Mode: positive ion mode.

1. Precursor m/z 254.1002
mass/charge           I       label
    172.097         100 C8H14NO3+
     87.045          53   C4H7O2+
    254.100          14 precursor
    186.113          12 C9H16NO3+
    173.100          10
    101.061           8
    232.931           5
    194.081           5 C10H12NO3+
    250.941           4
     86.061           4
Result: Tentatively 2-[acetyl(2-acetyloxyethyl)amino]ethyl acetate, CC(=O)OCCN(CCOC(C)=O)C(C)=O (C10H17NO5, [M+Na]+). Likely class: Carboxylic acids and derivatives. (p = 0.64). tR 215 s.
Ranked candidates for C10H17NO5 [M+Na]+: 2-[acetyl(2-acetyloxyethyl)amino]ethyl acetate, CC(=O)OCCN(CCOC(C)=O)C(C)=O, p=0.64 | not listed, p=0.36

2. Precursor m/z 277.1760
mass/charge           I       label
    172.097         100 C8H14NO3+
     87.045          62   C4H7O2+
    173.100          10
    158.081           5 C7H12NO3+
    172.076           4
    149.025           4
     88.049           3
     86.061           3
Result: Ion formula probably C12H25N2O5+. (p = 0.90). tR 204 s.

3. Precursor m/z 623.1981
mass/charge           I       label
    409.092         100
    313.070          69 C17H13O6+
    329.065          65 C17H13O7+
    427.102          59 C22H19O9+
    381.097          56 C21H17O7+
    353.102          34 C20H17O6+
    445.113          32 C22H21O10+
    410.095          28
    343.081          21 C18H15O7+
    441.118          21 C23H21O9+
    428.106          18
     85.029          18   C4H5O2+
    314.074          16
    382.100          14
    423.108          14
    330.068          13
    301.070          12 C16H13O6+
    341.065          11 C18H13O7+
    459.130          10 C23H23O10+
    446.116          10
    477.140           9 C23H25O11+
    353.064           9
Result: Ion C29H35O15+, likely [M+H]+ of C29H34O15; structure open. (p = 0.77). tR 199 s.

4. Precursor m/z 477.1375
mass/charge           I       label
    477.137         100 precursor
    433.148          51 C20H26NaO9+
    355.100          43 C14H20NaO9+
    311.110          21 C13H20NaO7+
    313.075          16 C8H18NaO11+
    133.067          14
    434.160          13
    177.166          13
    229.183          11
    409.098          11
    229.087          11 C14H13O3+
    211.172          10
    391.142           9
    271.043           6 C9H12NaO8+
    127.040           5
     85.029           5   C4H5O2+
    353.109           5 C13H21O11+
    105.020           4
    169.124           4
    356.108           4
    312.118           4
    121.103           4
Result: Ion C21H26NaO11+, likely [M+Na]+ of C21H26O11; structure open. (p = 0.77). tR 200 s.

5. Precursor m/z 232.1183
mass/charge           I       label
     87.045         100   C4H7O2+
    172.097          56 C8H14NO3+
    137.062          12
     91.055          11     C7H7+
    173.100           7
    158.082           6 C7H12NO3+
    119.051           6
     86.061           5   C4H8NO+
    130.088           4
    187.148           4
     88.048           4
    215.143           3
Result: Tentatively 2-[acetyl(2-acetyloxyethyl)amino]ethyl acetate, CC(=O)OCCN(CCOC(C)=O)C(C)=O (C10H17NO5, [M+H]+). This ion alone may not settle the call. (p = 0.59). tR 214 s.

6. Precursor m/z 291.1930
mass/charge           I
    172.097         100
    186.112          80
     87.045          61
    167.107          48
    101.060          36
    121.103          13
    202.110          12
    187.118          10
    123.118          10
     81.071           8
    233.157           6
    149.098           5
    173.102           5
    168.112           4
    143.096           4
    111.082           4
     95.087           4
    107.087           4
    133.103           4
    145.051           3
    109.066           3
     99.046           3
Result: Fragments with one fitting formula: 101.060 C5H9O2+, 87.045 C4H7O2+. tR 214 s.

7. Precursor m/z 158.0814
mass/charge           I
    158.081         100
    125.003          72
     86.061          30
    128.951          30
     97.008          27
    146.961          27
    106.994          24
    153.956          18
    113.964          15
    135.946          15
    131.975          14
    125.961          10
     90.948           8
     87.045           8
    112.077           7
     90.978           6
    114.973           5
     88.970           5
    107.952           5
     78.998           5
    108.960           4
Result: Ion formula C7H12NO3+; adduct and structure open. This ion alone may not settle the call. Much of the strong signal is not assigned to this ion. tR 202 s.

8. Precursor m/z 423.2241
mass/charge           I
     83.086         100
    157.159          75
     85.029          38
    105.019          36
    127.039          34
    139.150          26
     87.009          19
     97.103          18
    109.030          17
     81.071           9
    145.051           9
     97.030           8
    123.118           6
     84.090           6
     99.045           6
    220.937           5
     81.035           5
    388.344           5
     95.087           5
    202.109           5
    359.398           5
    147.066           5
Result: Fragments with one fitting formula: 127.039 C6H7O3+, 105.019 C3H5O4+, 99.045 C5H7O2+, 85.029 C4H5O2+, 83.086 C6H11+. tR 213 s.

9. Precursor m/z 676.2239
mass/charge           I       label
    186.112         100 C9H16NO3+
    413.086          30 C21H17O9+
    299.055          25 C16H11O6+
    327.050          25 C17H11O7+
    140.107          24  C8H14NO+
    329.067          23 C17H13O7+
    128.109          19
    174.115          15
    468.138          14 C17H26NO14+
    395.083          13 C14H19O13+
    414.125          12 C14H24NO13+
    315.053           6
    118.088           5
    187.118           5
    300.064           4
    339.092           4 C12H19O11+
    313.038           4
    330.075           3
    256.215           3
    357.066           3
    345.068           3
Result: Ion formula probably C32H38NO15+. (p = 0.56). tR 209 s.

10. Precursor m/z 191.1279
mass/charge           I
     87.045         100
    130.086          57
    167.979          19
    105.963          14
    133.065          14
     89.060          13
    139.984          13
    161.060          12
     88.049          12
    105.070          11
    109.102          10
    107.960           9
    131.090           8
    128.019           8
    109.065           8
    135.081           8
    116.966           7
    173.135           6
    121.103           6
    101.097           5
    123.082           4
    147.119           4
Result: Ion C9H19O4+, likely [M+H]+ of C9H18O4; structure open. Much of the strong signal is not assigned to this ion. tR 201 s.

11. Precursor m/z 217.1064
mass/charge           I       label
    158.081         100 C8H11N2Na+•
     87.045          48
    155.070          34
    217.106          29 precursor
     86.061          18   C4H8NO+
    173.081          17 C7H10N4Na+
    172.097          15
    111.046          12
    101.060          11
    129.056           6
    159.087           5
     83.051           5
    112.077           4
    130.088           4
Result: Tentatively Azimexon, CC(C)(N1CC1C#N)N1CC1C(N)=O (C9H14N4O, [M+Na]+). This spectrum alone may not be enough to confirm it. (p = 0.54). tR 209 s.
Ranked candidates for C9H14N4O [M+Na]+: Azimexon, CC(C)(N1CC1C#N)N1CC1C(N)=O, p=0.54 | not listed, p=0.46

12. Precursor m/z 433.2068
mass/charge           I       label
    155.070         100  C8H11O3+
    433.208          40 precursor
    173.081          28  C8H13O4+
    217.107          18 C10H17O5+
    111.044          16   C6H7O2+
    156.074          11
    389.188           9
     83.051           8
    397.093           6
    129.056           5
Result: Ion formula probably C20H33O10+. This ion alone may not settle the call. (p = 0.68). tR 202 s.

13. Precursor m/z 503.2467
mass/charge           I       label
    503.246         100 precursor
    441.246          16 C19H33N6O6+
    443.233           8
    109.103           8
     93.071           6     C7H9+
    203.181           6
    135.118           5   C10H15+
    127.040           5   C6H7O3+
    442.255           4 C19H34N6O6+•
     95.087           4
     85.029           4   C4H5O2+
    359.207           4
     81.071           3     C6H9+
    123.118           3
    107.087           2
    103.040           2   C4H7O3+
    119.087           2
    147.117           2   C11H15+
    253.820           2
    389.327           2
    166.144           2
    474.261           2
Result: Ion formula probably C20H35N6O9+. This spectrum alone may not be enough to confirm it. (p = 0.53). tR 213 s.

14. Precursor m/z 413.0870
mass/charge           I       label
    339.050         100 C18H11O7+
    340.053          24
    353.066          16 C19H13O7+
    311.056           7 C17H11O6+
    299.055           7 C16H11O6+
    313.070           7 C17H13O6+
    338.993           3
    341.065           3
    325.076           3
Result: Ion C21H17O9+, likely [M+H]+ of C21H16O9; structure open. (p = 0.83). tR 205 s.

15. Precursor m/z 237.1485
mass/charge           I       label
    237.148         100 precursor
    159.117          22   C12H15+
    181.086          13 C10H13O3+
    177.127           8  C12H17O+
    219.138           8 C14H19O2+
    163.076           7 C10H11O2+
    142.123           6
    137.060           6   C8H9O2+
    121.066           4
     93.071           4
    136.054           4
    160.122           4
    135.082           3
    109.066           3
    131.087           3
    139.077           3
    213.926           3
    173.134           3
     99.045           3   C5H7O2+
    119.087           3    C9H11+
     95.050           2    C6H7O+
    138.050           2
Result: Ion C14H21O3+, likely [M+H]+ of C14H20O3; structure open. This scan alone may not settle the call. (p = 0.86). tR 202 s.

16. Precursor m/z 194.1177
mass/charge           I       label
    194.118         100 precursor
    135.044          52   C8H7O2+
    178.052          18
    150.057           9
    113.965           6
    109.959           6
    136.048           5
    131.974           5
    137.096           5   C9H13O+
    121.103           5
    177.057           5
     93.071           4
    149.963           4
    177.130           4
    107.051           4
     89.061           3
     81.071           3
    170.975           3
    135.118           2
    145.030           2
    107.087           2
Result: Ion formula C11H16NO2+; adduct and structure open. This scan alone may not settle the call. (p = 0.92). tR 203 s.

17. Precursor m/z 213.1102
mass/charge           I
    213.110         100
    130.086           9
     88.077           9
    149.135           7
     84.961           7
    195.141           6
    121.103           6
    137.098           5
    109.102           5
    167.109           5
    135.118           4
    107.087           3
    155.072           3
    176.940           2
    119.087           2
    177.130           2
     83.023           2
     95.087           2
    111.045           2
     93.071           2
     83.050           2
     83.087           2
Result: Ion formula probably C9H18NaO4+. This ion alone may not settle the call. tR 206 s.

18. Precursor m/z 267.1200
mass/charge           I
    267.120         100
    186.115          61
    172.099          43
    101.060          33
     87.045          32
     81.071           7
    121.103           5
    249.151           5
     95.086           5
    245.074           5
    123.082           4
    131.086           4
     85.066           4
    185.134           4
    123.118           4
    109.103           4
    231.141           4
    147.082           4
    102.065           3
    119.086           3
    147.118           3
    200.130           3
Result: Ion formula probably C12H20NaO5+. This spectrum alone may not be enough to confirm it. tR 215 s.

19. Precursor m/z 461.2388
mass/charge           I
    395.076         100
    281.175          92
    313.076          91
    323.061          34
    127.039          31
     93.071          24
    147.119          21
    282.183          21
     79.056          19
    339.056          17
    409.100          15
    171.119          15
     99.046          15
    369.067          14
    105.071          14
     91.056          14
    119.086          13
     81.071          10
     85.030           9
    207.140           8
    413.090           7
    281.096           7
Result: Losses from the precursor: C6H12O6 to 281.175. Fragments with one fitting formula: 127.039 C6H7O3+, 119.086 C9H11+. tR 206 s.

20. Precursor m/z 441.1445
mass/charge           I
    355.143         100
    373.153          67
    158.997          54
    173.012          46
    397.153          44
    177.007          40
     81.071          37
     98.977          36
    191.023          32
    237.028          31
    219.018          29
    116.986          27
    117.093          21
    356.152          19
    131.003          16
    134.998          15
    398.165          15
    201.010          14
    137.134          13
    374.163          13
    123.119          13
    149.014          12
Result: Fragments with one fitting formula: 81.071 C6H9+. tR 218 s.

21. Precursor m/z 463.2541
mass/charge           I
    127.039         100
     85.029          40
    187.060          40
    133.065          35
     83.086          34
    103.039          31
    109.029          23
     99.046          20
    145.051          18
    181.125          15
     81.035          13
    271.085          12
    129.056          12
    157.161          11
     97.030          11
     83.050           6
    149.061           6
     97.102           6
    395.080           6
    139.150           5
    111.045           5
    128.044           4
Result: Fragments with one fitting formula: 145.051 C7H5N4+, 127.039 C6H7O3+, 109.029 C6H5O2+, 103.039 C4H7O3+, 85.029 C4H5O2+, 83.086 C6H11+. tR 213 s.

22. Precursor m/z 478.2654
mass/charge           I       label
     81.070         100     C6H9+
    127.039          92   C6H7O3+
    103.039          70   C4H7O3+
    145.050          65   C6H9O4+
    163.060          59  C6H11O5+
     85.029          52   C4H5O2+
    137.132          24   C10H17+
     95.086          14    C7H11+
     97.029          13   C5H5O2+
     99.044          12   C5H7O2+
    307.102          12 C12H19O9+
    109.029          11   C6H5O2+
    271.081           8
     82.074           7
    128.042           7
    289.092           6 C12H17O8+
    187.060           6  C8H11O5+
     79.055           5     C6H7+
    447.347           5
    205.070           5  C8H13O6+
    164.063           4
    146.053           4
Result: Tentatively C=CC(C)(CCC=C(C)C)OC1OC(COC(=O)CC(C)(O)CC(=O)O)C(O)C(O)C1O or a related isomer (C22H36O10, [M+NH4]+). Likely class: Saccharolipids. (p = 0.51). tR 217 s.
Ranked candidates for C22H36O10 [M+NH4]+: C=CC(C)(CCC=C(C)C)OC1OC(COC(=O)CC(C)(O)CC(=O)O)C(O)C(O)C1O, p=0.37 | CC(C)=CCCC(C)=CCOC1OC(COC(=O)CC(C)(O)CC(=O)O)C(O)C(O)C1O (in silico), p=0.03 | not listed, p=0.60

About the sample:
Species: Zea mays
Mass spectrometer: Q-Exactive
Method: Q-Exactive LC-MS/MS
Health: infected
Project: 3D-Maize I
Tags: Maize, Metabolomics, LC-MS/MS
